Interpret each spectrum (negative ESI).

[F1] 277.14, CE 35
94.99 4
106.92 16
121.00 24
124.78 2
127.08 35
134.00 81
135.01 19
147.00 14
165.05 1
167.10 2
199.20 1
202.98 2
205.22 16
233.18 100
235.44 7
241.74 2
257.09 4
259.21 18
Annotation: Best ion formula, uncertain: C16H21O4-. A better scan would help confirm this. The spectrum may be mixed. Retention 5102 s.

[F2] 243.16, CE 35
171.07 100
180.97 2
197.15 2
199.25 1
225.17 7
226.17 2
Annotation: Best ion formula, uncertain: C13H23O4-. A better scan would help confirm this. Retention 5063 s.

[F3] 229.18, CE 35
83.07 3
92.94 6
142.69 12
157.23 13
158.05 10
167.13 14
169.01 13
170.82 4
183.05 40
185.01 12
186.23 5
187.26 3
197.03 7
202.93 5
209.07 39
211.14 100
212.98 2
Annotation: Best ion formula, uncertain: C13H25O3-. A better scan would help confirm this. Retention 4883 s.

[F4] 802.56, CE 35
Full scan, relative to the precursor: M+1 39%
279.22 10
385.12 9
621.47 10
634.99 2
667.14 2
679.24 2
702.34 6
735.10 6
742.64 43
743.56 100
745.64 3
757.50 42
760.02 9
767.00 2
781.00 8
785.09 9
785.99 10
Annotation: Best ion formula, uncertain: C43H81NO10P-. The call may need more than this one scan. Estimated probability 0.72. Retention 4968 s.

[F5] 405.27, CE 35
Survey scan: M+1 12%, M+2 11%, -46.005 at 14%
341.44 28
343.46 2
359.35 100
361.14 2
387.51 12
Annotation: Best ion formula, uncertain: C21H41O5S-. The call may need more than this one scan. Retention 4540 s.

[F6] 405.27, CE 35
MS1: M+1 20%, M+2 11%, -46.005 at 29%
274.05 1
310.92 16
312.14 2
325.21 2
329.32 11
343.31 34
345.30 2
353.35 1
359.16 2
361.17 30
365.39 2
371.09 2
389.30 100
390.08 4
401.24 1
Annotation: Best ion formula, uncertain: C21H41O5S-. The call may need more than this one scan. Retention 4613 s.

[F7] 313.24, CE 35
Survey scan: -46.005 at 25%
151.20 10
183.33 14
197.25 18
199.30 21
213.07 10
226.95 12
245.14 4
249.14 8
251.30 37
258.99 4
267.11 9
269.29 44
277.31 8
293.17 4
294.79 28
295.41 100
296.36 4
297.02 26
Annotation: Best ion formula, uncertain: C18H33O4-. The call may need more than this one scan. Retention 4972 s.

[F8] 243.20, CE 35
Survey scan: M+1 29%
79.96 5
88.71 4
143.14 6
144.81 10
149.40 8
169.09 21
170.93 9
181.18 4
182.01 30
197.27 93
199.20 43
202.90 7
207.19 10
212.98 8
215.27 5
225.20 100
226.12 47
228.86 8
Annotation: Best ion formula, uncertain: C14H27O3-. A better scan would help confirm this. Retention 5261 s.

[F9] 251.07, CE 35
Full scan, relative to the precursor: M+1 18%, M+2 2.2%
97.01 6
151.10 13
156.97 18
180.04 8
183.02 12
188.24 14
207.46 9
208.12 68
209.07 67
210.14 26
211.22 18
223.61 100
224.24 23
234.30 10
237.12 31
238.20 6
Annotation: The ion is C16H11O3-. A better scan would help confirm this. Retention 4490 s.

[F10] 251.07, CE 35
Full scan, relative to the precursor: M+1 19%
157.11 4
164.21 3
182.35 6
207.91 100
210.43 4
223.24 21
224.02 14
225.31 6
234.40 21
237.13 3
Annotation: The ion is C16H11O3-. A better scan would help confirm this. Retention 4487 s.

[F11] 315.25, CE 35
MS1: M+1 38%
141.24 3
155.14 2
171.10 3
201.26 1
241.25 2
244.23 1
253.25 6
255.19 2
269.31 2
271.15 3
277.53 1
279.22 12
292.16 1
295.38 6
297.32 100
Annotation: Best ion formula, uncertain: C18H35O4-. The call may need more than this one scan. Retention 5003 s.

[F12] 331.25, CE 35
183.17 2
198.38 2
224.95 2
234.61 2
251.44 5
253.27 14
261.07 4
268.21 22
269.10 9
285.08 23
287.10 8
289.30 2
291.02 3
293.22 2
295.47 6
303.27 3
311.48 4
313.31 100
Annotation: Best ion formula, uncertain: C18H35O5-. Another ion of the same compound would help confirm this. Retention 5175 s.

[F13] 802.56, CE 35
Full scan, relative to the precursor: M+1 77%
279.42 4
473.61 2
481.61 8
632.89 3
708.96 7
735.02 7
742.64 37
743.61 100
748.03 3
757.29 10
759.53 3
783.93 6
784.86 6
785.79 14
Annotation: Best ion formula, uncertain: C43H81NO10P-. The call may need more than this one scan. Retention 5142 s.

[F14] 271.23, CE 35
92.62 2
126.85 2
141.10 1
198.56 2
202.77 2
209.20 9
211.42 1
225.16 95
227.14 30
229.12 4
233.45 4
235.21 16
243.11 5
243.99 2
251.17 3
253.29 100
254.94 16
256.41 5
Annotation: Best ion formula, uncertain: C16H31O3-. The call may need more than this one scan. Retention 5231 s.

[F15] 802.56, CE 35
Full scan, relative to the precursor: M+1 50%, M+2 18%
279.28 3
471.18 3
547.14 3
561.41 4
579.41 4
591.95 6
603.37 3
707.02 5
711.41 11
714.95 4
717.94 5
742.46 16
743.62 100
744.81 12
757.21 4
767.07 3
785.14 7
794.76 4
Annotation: Best ion formula, uncertain: C43H81NO10P-. The call may need more than this one scan. Retention 4726 s.

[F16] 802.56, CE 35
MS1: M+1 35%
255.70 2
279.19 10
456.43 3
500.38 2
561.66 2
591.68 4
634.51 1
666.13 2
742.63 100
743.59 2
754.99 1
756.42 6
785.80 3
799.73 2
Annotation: Best ion formula, uncertain: C43H81NO10P-. The call may need more than this one scan. Retention 5208 s.

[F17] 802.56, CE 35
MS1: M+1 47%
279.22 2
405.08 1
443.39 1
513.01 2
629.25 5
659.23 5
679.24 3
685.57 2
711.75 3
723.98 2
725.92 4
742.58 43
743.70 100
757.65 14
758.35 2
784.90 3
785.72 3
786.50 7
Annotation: Best ion formula, uncertain: C43H81NO10P-. The call may need more than this one scan. Retention 5106 s.

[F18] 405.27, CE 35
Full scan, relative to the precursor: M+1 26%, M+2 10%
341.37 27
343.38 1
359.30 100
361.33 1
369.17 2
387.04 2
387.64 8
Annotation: Best ion formula, uncertain: C21H41O5S-. The call may need more than this one scan. Retention 4506 s.

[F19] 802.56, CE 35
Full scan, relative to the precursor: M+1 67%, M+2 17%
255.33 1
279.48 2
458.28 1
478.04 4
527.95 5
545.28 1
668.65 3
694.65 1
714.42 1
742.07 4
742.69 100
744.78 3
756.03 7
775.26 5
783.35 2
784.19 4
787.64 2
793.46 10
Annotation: Best ion formula, uncertain: C43H81NO10P-. The call may need more than this one scan. Retention 4944 s.

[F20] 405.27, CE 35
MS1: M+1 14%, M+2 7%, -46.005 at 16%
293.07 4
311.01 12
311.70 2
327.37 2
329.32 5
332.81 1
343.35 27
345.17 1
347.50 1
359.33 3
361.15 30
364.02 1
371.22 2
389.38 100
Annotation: Best ion formula, uncertain: C21H41O5S-. The call may need more than this one scan. Retention 4515 s.

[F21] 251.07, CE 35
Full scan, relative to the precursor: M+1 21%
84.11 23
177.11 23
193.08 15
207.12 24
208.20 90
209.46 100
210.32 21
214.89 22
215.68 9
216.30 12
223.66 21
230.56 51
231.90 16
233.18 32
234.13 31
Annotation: Best ion formula, uncertain: C14H12NaO3-. Another ion of the same compound would help confirm this. Retention 4523 s.

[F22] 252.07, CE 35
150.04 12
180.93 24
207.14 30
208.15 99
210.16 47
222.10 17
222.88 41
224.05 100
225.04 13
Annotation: Best ion formula, uncertain: C16H11O3-. The selected precursor is its M+1 isotope peak. Retention 4631 s.

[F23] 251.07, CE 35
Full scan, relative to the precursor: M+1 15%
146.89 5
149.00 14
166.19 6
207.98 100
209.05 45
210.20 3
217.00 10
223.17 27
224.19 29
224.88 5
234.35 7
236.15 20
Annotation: Best ion formula, uncertain: C14H12NaO3-. Another ion of the same compound would help confirm this. Retention 4521 s.

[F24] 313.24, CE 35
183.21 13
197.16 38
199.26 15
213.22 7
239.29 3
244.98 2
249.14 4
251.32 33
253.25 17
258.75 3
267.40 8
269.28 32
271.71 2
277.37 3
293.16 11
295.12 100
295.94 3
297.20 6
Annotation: Best ion formula, uncertain: C18H33O4-. A better scan would help confirm this. Retention 5181 s.

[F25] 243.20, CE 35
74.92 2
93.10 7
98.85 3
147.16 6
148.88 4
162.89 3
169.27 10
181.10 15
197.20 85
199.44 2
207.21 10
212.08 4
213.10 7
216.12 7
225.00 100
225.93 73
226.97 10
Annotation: Best ion formula, uncertain: C14H27O3-. A better scan would help confirm this. Retention 5197 s.

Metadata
Instrument: LTQ-FT (Thermo Fisher Scientific)
Sample metadata: a blank or control run
Study: LC-MS analysis of parsley
